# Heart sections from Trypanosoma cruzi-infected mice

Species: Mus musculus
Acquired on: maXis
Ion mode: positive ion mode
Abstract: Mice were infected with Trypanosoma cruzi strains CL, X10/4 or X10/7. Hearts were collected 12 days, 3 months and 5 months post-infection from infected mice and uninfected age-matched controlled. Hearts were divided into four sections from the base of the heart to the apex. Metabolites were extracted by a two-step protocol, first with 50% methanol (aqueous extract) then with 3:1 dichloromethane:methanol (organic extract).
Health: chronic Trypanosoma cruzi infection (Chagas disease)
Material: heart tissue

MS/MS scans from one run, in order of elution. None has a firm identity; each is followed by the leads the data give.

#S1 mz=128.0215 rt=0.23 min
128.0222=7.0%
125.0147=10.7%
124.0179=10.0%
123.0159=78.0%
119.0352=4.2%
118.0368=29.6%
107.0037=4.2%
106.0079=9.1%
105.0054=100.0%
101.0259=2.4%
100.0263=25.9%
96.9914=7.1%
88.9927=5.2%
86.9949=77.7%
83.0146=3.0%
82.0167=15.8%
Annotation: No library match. No confident formula. Mass differences fit CO to 100.0263, CH2O2 to 82.0167.

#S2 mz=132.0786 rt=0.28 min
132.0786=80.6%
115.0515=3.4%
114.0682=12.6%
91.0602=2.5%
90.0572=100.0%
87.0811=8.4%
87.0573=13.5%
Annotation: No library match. No confident formula. Mass differences fit H2O to 114.0682, CH3NO to 87.0573.

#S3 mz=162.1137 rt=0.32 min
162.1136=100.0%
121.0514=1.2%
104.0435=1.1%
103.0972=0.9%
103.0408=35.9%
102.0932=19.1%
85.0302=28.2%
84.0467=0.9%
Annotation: Tentative composition C7H16NO3+. A better scan would help confirm this.

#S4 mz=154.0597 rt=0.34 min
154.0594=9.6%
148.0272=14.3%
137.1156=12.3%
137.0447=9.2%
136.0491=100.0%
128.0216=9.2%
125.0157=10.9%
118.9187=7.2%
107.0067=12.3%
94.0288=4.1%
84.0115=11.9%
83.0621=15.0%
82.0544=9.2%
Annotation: Ion C4H9N3NaO2+, likely [M+Na]+ of C4H9N3O2; structure open. A better scan would help confirm this.
Peak formulas, by exact mass: m/z 83.0621 C4H7N2+ (H2NNaO2 lost) | m/z 136.0491 C4H7N3NaO+ (H2O lost) | m/z 154.0594 C4H9N3NaO2+ (precursor)
Possible structures for C4H9N3O2 [M+Na]+ (probability): Creatine, CN(CC(=O)O)C(=N)N (0.20) | 2-carbamimidamidopropanoic acid, CC(NC(=N)N)C(=O)O (0.04) | other (0.76)

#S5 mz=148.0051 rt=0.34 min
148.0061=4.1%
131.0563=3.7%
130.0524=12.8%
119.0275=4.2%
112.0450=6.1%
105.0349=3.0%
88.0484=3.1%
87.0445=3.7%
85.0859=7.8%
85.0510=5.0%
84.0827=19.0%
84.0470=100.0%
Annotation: Tentative composition C4H6NO3S+. A better scan would help confirm this. Much of the strong signal is not assigned to this ion.

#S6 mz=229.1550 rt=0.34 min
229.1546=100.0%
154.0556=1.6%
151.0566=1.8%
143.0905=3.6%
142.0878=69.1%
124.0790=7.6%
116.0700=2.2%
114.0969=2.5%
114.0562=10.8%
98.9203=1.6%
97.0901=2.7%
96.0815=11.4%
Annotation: [M]+ of C11H21N2O3; best candidate, uncertain: Tmap, CC(C(=O)N1CCCC1C(=O)[O-])[N+](C)(C)C.
Peak formulas, by exact mass: m/z 96.0815 C6H10N+ | m/z 114.0562 C5H8NO2+ | m/z 142.0878 C7H12NO2+ (C4H9NO lost) | m/z 229.1546 C11H21N2O3+ (precursor)
Possible structures (probability): Tmap, CC(C(=O)N1CCCC1C(=O)[O-])[N+](C)(C)C as [M]+ (0.67) | C[N+](C)(C)CCC(=O)N1CCCC1C(=O)O as [M]+ (in silico) (0.03) | other (0.30)

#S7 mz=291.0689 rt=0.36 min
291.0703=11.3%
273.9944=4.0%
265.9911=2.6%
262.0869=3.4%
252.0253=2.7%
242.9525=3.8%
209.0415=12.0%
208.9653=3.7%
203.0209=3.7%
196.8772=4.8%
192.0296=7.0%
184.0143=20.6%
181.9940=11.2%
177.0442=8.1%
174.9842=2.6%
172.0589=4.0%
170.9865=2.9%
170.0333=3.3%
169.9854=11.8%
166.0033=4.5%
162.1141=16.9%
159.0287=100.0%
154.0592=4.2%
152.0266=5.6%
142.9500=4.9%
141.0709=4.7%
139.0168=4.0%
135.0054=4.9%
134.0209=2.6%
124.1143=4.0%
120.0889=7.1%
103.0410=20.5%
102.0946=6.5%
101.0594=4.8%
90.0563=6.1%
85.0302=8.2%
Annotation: [M+Na]+ of C10H12N4O5; best candidate, uncertain: Inosine, O=c1nc[nH]c2c1ncn2C1OC(CO)C(O)C1O. Likely class: Purine nucleosides. A better scan would help confirm this.
Peak formulas, by exact mass: m/z 90.0563 C3H8NO2+ | m/z 101.0594 C5H9O2+ | m/z 154.0592 C4H9N3NaO2+ | m/z 192.0296 C9H6NO4+ (CH6N3NaO lost) | m/z 291.0703 C10H12N4NaO5+ (precursor)
Possible structures for C10H12N4O5 [M+Na]+ (probability): Inosine, O=c1nc[nH]c2c1ncn2C1OC(CO)C(O)C1O (0.69) | Allopurinol riboside, OCC1OC(n2ncc3c(O)ncnc32)C(O)C1O (0.04) | other (0.27)

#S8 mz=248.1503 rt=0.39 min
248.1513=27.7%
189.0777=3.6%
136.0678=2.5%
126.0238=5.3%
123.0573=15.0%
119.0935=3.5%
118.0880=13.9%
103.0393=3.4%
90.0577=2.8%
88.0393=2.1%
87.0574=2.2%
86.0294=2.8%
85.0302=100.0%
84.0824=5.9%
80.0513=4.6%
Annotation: Tentative composition C11H22NO5+. A better scan would help confirm this. Much of the strong signal is not assigned to this ion.

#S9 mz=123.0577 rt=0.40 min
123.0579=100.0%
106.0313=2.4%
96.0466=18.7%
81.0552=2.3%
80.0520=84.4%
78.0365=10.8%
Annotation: Tentative composition C4H12O2P+. May be an in-source fragment. Much of the strong signal is not assigned to this ion.

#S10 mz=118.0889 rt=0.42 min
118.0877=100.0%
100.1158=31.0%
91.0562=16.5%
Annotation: Tentative composition C5H12NO2+.

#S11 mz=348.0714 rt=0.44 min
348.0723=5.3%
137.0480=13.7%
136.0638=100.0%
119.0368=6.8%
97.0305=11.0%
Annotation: [M+H]+ of C10H14N5O7P, probably adenosine 5'-monophosphate, Nc1ncnc2c1ncn2C1OC(COP(=O)(O)O)C(O)C1O. Likely class: Purine nucleotides.
Possible structures for C10H14N5O7P [M+H]+ (probability): adenosine 5'-monophosphate, Nc1ncnc2c1ncn2C1OC(COP(=O)(O)O)C(O)C1O (0.81) | 3'-AMP, Nc1ncnc2c1ncn2C1OC(CO)C(OP(=O)(O)O)C1O (0.03) | other (0.16)

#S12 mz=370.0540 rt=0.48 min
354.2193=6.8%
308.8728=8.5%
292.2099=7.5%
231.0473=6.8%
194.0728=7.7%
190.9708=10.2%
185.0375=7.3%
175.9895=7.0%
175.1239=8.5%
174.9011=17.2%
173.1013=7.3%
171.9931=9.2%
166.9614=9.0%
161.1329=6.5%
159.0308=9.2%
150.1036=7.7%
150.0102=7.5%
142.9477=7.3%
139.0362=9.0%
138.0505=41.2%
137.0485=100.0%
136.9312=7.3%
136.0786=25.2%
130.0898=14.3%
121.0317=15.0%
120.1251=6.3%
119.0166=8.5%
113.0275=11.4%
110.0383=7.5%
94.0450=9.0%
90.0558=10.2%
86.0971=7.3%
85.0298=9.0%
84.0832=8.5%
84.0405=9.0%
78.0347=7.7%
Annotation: [M+Na]+ of C10H14N5O7P; a weak lead is adenosine 5'-monophosphate, Nc1ncnc2c1ncn2C1OC(COP(=O)(O)O)C(O)C1O or something close to it. This ion alone may not settle the call.
Peak formulas, by exact mass: m/z 78.0347 C5H4N+ | m/z 85.0298 C4H5O2+ | m/z 86.0971 C5H12N+ | m/z 90.0558 C3H8NO2+ | m/z 150.1036 C8H12N3+ | m/z 166.9614 C3HN2NaO3P+

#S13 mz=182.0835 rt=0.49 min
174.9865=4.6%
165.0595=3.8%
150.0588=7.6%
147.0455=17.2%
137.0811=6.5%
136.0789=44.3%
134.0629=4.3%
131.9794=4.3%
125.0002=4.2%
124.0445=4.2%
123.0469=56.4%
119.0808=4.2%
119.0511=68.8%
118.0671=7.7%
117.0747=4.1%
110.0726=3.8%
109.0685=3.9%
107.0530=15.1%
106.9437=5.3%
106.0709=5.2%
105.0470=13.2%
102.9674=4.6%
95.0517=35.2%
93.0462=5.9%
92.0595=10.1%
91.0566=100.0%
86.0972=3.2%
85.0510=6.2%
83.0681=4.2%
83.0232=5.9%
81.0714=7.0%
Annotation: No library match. Tentative formulas, best first: C6H16NO3S+ (59% of fragment height). The first would be C6H15NO3S as [M+H]+. Under C6H16NO3S+: fragment formulas: 150.0588 C5H12NO2S+, 136.0789 C5H14NOS+, 134.0629 C5H12NOS+, 124.0445 C3H10NO2S+, 123.0469 C4H11O2S+, 119.0511 C5H11OS+, 118.0671 C5H12NS+, 107.0530 C4H11OS+, 91.0566 C4H11S+, 81.0714 C6H9+. Mass differences fit H2O + NH3 to 147.0455, CH2O2 to 136.0789.

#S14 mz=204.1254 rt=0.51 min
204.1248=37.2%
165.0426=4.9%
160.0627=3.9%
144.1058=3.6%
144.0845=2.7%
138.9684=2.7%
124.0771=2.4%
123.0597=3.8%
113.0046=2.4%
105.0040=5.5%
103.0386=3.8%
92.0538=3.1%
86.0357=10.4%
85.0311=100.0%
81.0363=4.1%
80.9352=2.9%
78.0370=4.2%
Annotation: Tentative composition C9H18NO4+. A better scan would help confirm this. Much of the strong signal is not assigned to this ion.

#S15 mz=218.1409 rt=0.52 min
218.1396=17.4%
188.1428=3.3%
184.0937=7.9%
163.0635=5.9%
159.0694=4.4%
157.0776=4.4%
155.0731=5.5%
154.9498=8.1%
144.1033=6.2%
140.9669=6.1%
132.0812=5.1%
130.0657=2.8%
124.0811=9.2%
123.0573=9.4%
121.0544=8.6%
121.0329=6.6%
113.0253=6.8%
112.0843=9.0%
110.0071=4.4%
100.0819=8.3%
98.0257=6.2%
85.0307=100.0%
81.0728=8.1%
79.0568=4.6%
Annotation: Composition C10H20NO4+; not identified further. A better scan would help confirm this. Much of the strong signal is not assigned to this ion.
